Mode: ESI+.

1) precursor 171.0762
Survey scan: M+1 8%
58.0660: 12 = C3H8N+
96.0686: 63
124.0759: 8
125.0710: 155 = C6H9N2O+ (CH2O2 lost)
126.0743: 7
153.0656: 8 = C7H9N2O2+ (H2O lost)
171.0762: 999 = C7H11N2O3+ precursor
Result: Tentatively 1-methyl-5-imidazolelactic acid, Cn1cncc1CC(O)C(=O)O or a related isomer (C7H10N2O3, [M+H]+). Class: Azoles. Confidence 0.51. Elutes at 268 s. Energy setting: 30.
Possible structures for C7H10N2O3 [M+H]+ (probability): 1-methyl-5-imidazolelactic acid, Cn1cncc1CC(O)C(=O)O, p=31%; not listed, p=69%

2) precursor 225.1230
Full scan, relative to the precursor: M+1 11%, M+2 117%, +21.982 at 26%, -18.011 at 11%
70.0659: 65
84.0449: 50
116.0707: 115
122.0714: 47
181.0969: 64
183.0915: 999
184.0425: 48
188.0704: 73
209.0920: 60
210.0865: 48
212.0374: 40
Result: Tentative composition C11H17N2O3+. A better scan would help confirm this. Some main peaks are unassigned, so the spectrum may be mixed. Elutes at 268 s. Energy setting: 30.

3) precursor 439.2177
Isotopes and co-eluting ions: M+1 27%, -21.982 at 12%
70.0658: 999 = C4H8N+
72.0815: 45 = C4H10N+
86.0969: 156 = C5H12N+
116.0707: 131 = C5H10NO2+
132.1019: 112 = C6H14NO2+
146.0269: 142
199.1074: 42 = C9H15N2O3+
213.1230: 550 = C10H17N2O3+
214.1264: 49
Result: C20H31N4O7+; most likely C20H30N4O7 as [M+H]+. No structure assigned. Confidence 0.78. Elutes at 269 s. Energy setting: 30.
Possible structures for C20H30N4O7 [M+H]+ (probability): O=C(O)CCC(NC(=O)C1CCCN1)C(=O)N1CCCC1C(=O)N1CCCC1C(=O)O (in silico), p=11%; NC(CCC(=O)O)C(=O)N1CCCC1C(=O)N1CCCC1C(=O)N1CCCC1C(=O)O (in silico), p=8%; not listed, p=81%

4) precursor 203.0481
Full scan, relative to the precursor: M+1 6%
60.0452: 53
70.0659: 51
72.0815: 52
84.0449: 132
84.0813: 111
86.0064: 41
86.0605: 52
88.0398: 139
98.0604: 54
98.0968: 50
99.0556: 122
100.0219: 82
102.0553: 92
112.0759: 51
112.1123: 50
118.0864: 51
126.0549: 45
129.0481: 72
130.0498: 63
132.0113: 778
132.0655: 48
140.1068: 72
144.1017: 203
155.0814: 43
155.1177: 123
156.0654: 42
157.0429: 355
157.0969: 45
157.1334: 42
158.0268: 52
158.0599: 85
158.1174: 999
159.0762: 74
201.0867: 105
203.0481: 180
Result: Losses from the precursor: CH2O2 to 157.0429. Small ions: 130.0498 C5H8NO3+, 102.0553 C4H8NO2+, 99.0556 C4H7N2O+, 98.0604 C5H8NO+, 88.0398 C3H6NO2+, 86.0605 C4H8NO+, 84.0813 C5H10N+, 84.0449 C4H6NO+, 72.0815 C4H10N+, 70.0659 C4H8N+, 60.0452 C2H6NO+. Elutes at 270 s. Energy setting: 30.

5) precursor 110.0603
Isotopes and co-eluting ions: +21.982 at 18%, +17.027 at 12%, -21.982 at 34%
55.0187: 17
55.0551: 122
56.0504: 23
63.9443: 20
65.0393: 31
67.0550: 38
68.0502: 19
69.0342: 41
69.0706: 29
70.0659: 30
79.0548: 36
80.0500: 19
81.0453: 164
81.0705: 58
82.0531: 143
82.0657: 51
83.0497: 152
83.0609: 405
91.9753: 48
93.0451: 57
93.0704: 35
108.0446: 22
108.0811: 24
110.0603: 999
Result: Composition C6H8NO+; not identified further. Another ion of the same compound would help confirm this. Elutes at 271 s. Energy setting: 30.

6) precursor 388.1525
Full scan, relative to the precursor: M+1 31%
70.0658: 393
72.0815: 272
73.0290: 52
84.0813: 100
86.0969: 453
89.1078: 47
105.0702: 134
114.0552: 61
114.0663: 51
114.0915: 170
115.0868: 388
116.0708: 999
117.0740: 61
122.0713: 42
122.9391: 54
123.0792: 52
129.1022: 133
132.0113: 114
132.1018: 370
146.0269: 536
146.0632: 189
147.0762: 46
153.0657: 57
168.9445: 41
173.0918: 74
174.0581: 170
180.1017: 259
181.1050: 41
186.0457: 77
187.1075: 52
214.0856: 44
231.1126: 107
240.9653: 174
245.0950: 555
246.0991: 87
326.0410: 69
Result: Small ions: 173.0918 C7H13N2O3+, 116.0708 C5H10NO2+, 115.0868 C5H11N2O+, 114.0663 C4H8N3O+, 114.0552 C5H8NO2+, 105.0702 C8H9+, 86.0969 C5H12N+, 84.0813 C5H10N+, 73.0290 C3H5O2+, 72.0815 C4H10N+, 70.0658 C4H8N+. Elutes at 273 s. Energy setting: 30.

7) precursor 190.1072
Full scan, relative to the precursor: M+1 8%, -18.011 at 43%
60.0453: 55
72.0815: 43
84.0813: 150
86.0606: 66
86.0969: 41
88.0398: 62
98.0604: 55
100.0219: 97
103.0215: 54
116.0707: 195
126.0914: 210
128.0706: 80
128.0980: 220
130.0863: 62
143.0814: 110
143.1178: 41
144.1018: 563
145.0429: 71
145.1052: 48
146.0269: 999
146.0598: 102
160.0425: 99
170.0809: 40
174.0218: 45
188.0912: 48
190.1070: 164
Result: Composition C8H16NO4+; not identified further. Some main peaks are unassigned, so the spectrum may be mixed. Elutes at 276 s. Energy setting: 30.

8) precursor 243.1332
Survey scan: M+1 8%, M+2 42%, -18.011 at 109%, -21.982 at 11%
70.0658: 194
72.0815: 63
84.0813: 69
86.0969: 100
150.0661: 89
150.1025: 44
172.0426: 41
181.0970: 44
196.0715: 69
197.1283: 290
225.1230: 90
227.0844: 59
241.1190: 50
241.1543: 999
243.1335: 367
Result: C11H19N2O4+; most likely C11H18N2O4 as [M+H]+. No structure assigned. Elutes at 277 s. Energy setting: 30.

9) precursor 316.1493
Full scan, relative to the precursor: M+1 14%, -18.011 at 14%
70.0658: 305 = C4H8N+
72.0815: 999 = C4H10N+
73.0848: 53
84.0449: 41 = C4H6NO+
84.0813: 136 = C5H10N+
86.0969: 414 = C5H12N+
89.1080: 103 = C4H13N2+
114.0665: 49 = C4H8N3O+
115.0867: 381 = C5H11N2O+
116.0708: 435 = C5H10NO2+
118.0864: 215 = C5H12NO2+
122.0714: 74 = C6H8N3+
123.0792: 106 = C6H9N3+•
125.0345: 57 = C5H5N2O2+
129.0661: 60 = C5H9N2O2+
129.1021: 73 = C6H13N2O+
130.0498: 47 = C5H8NO3+
132.1018: 240 = C6H14NO2+
142.1227: 91 = C8H16NO+
152.0452: 53 = C6H6N3O2+
157.0606: 148 = C6H9N2O3+
159.0763: 56 = C6H11N2O3+
169.0605: 98 = C7H9N2O3+
173.1281: 199 = C8H17N2O2+
181.0604: 130 = C8H9N2O3+
185.0555: 67 = C7H9N2O4+
186.0656: 49 = C10H8N3O+
194.1048: 74
199.0711: 906 = C8H11N2O4+
200.0744: 59
245.0378: 50
269.0372: 75
298.0487: 49
Result: C13H22N3O6+; most likely C13H21N3O6 as [M+H]+. No structure assigned. Confidence 0.81. Elutes at 277 s. Energy setting: 30.

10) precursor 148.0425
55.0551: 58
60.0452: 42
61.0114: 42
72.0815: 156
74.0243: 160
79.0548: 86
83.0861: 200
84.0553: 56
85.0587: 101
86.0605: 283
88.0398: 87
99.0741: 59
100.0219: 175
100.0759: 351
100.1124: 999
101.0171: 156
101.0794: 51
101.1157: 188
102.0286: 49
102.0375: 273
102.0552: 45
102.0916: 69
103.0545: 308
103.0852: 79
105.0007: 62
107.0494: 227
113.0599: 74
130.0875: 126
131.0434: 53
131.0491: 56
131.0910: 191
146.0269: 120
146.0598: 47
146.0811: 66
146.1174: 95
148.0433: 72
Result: Tentative composition C5H10NO2S+. Some main peaks are unassigned, so the spectrum may be mixed. Elutes at 277 s. Energy setting: 30.

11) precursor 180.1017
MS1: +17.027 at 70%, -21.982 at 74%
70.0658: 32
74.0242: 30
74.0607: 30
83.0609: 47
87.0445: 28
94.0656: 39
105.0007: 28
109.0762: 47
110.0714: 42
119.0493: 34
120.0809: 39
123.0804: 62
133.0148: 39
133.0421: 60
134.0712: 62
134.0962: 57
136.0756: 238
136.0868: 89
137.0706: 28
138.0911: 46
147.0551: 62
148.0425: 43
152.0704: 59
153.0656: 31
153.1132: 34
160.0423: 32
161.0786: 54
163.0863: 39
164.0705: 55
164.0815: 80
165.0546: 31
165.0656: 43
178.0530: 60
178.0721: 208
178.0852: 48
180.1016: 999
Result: Composition C10H14NO2+; not identified further. Elutes at 277 s. Energy setting: 30.

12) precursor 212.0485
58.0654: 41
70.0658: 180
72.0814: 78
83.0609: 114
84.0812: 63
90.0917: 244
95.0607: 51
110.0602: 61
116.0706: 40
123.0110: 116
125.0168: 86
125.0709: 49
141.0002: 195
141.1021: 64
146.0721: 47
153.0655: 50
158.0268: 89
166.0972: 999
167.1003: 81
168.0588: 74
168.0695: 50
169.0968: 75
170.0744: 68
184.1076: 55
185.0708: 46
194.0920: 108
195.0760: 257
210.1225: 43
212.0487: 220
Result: Small ions: 95.0607 C5H7N2+, 84.0812 C5H10N+, 83.0609 C4H7N2+, 70.0658 C4H8N+. The spectrum may be mixed. Elutes at 280 s. Energy setting: 30.

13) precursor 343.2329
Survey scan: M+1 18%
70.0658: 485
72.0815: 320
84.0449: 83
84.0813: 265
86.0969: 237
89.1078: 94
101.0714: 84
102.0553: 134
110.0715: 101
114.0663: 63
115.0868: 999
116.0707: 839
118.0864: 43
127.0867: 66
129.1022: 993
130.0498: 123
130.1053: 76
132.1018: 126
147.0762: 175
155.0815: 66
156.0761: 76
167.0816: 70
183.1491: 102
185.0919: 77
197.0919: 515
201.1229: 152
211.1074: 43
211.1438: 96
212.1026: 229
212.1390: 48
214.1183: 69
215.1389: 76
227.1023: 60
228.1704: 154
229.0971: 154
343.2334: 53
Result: Small ions: 147.0762 C5H11N2O3+, 130.0498 C5H8NO3+, 116.0707 C5H10NO2+, 115.0868 C5H11N2O+, 114.0663 C4H8N3O+, 102.0553 C4H8NO2+, 101.0714 C4H9N2O+, 89.1078 C4H13N2+, 86.0969 C5H12N+, 84.0813 C5H10N+, 84.0449 C4H6NO+, 72.0815 C4H10N+, 70.0658 C4H8N+. Tentative formulas, best first: C16H31N4O4+ (score 0.39, explains 96%). Elutes at 280 s. Energy setting: 30.

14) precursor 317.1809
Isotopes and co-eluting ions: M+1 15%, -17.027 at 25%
60.0453: 57 = C2H6NO+
70.0658: 238 = C4H8N+
72.0815: 999 = C4H10N+
73.0848: 45
84.0813: 115 = C5H10N+
86.0969: 609 = C5H12N+
89.1079: 170 = C4H13N2+
115.0867: 337 = C5H11N2O+
116.0707: 359 = C5H10NO2+
118.0864: 184 = C5H12NO2+
122.0713: 461 = C6H8N3+
123.0791: 195 = C6H9N3+•
125.0346: 60 = C5H5N2O2+
129.0658: 92 = C5H9N2O2+
129.1021: 70 = C6H13N2O+
132.1019: 641 = C6H14NO2+
142.1227: 49 = C8H16NO+
144.0475: 45
157.0606: 145 = C6H9N2O3+
158.0921: 68 = C6H12N3O2+
160.0425: 153
169.0606: 228 = C7H9N2O3+
171.1126: 41 = C8H15N2O2+
173.1282: 129 = C8H17N2O2+
181.0604: 81
185.0552: 51 = C7H9N2O4+
186.0872: 82 = C7H12N3O3+
193.0971: 99 = C10H13N2O2+
194.1048: 284 = C10H14N2O2+•
199.0711: 767 = C8H11N2O4+
200.0745: 67
203.0483: 44
227.0659: 78
245.0376: 52
274.1004: 133
315.0431: 45
Result: C13H25N4O5+; most likely C13H24N4O5 as [M+H]+. No structure assigned. A better scan would help confirm this. Confidence 0.87. Elutes at 281 s. Energy setting: 30.

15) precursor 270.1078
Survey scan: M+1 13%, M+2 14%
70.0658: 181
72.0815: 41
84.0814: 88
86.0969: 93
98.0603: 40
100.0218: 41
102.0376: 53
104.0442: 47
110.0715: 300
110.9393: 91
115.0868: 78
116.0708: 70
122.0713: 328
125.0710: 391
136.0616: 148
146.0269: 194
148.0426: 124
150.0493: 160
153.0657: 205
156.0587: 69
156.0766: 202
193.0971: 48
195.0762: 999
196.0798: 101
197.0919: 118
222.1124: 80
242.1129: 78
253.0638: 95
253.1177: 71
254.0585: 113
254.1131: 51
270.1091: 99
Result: Losses from the precursor: C2H5NO2 to 195.0762. Tentative formulas, best first: C11H16N3O5+ (score 0.55, explains 67%). The first would be C11H15N3O5 as [M+H]+. Under C11H16N3O5+: peaks explained: 242.1129 C10H16N3O4+, 197.0919 C9H13N2O3+, 195.0762 C9H11N2O3+, 193.0971 C10H13N2O2+, 156.0766 C6H10N3O2+, 153.0657 C7H9N2O2+, 136.0616 C4H10NO4+, 125.0710 C6H9N2O+, 122.0713 C6H8N3+, 116.0708 C5H10NO2+, 115.0868 C5H11N2O+, 110.0715 C5H8N3+, 98.0603 C5H8NO+, 86.0969 C5H12N+, 84.0814 C5H10N+, 72.0815 C4H10N+, 70.0658 C4H8N+. Elutes at 281 s. Energy setting: 30.

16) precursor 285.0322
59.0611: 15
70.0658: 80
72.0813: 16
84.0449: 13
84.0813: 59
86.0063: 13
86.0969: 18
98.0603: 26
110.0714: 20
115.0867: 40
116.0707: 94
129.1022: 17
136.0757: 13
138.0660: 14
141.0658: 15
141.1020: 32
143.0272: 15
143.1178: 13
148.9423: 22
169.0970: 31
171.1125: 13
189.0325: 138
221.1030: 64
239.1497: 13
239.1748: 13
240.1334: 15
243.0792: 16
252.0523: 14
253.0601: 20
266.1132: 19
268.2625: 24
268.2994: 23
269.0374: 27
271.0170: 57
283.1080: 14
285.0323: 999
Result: Small ions: 84.0813 C5H10N+, 84.0449 C4H6NO+, 72.0813 C4H10N+, 70.0658 C4H8N+, 59.0611 C2H7N2+. Elutes at 283 s. Energy setting: 30.

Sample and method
Species: Mus musculus gut microbiota
Mass spectrometer: Thermo Q Exactive Orbitrap
This injection: material: culture medium of fecal microbiota; method: HILIC positive mode; time: 24 h; dose: 4 g/L; treatment: 13C-cellulose; chromatography: HILIC; SeQuant ZIC-HILIC (150 x 2.1mm, 5um)
Data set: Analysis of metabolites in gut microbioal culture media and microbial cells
